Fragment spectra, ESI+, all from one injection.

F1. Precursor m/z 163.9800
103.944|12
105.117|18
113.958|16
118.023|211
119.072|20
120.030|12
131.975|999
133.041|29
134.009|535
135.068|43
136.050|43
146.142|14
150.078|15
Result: Likely inorganic or metal-containing ion. This scan alone may not settle the call. Retention 1030 s.

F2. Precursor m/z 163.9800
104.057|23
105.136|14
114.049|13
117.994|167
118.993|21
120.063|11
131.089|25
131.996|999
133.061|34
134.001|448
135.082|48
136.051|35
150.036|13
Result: Likely inorganic or metal-containing ion. This scan alone may not settle the call. Retention 1028 s.

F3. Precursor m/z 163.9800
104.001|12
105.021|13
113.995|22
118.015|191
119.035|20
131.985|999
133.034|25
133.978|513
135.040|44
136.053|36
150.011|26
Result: Probably not a sample metabolite as such: chromium adduct ion, CrC5H6NO2+. This scan alone may not settle the call. Retention 1029 s.

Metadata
Species: Homo sapiens
Mass spectrometer: LTQ Orbitrap Velos (Thermo Scientific)
Preparation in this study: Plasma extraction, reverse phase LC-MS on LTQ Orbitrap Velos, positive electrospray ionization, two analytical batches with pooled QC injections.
Run details: material: maternal plasma
Data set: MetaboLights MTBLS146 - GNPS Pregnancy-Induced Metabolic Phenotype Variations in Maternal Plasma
Keywords: Homo sapiens
